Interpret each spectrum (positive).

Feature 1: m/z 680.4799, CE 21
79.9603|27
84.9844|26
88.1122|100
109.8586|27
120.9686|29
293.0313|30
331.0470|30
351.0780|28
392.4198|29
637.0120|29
The ion is C42H67NO4P+. This ion alone may not settle the call. RT 18.4 min.

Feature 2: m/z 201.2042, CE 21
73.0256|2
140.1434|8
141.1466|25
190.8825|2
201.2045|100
The ion is C12H26NO+. What was isolated is the M+1 isotope of that ion. RT 18.4 min.

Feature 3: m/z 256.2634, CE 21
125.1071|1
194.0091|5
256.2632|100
The ion is C16H34NO+. May be an in-source fragment. RT 18.4 min.

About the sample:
Species: Homo sapiens; human cytomegalovirus
Mass spectrometer: Thermo Orbitrap Exploris 240
Treatment: HCMV infection with phosphonoacetic acid
Time: 72 hours post infection
Dose: 100 ug/mL
Strain: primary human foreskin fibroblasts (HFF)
Method: positive mode, reversed phase C18
Material: cultured primary fibroblast cells
Project: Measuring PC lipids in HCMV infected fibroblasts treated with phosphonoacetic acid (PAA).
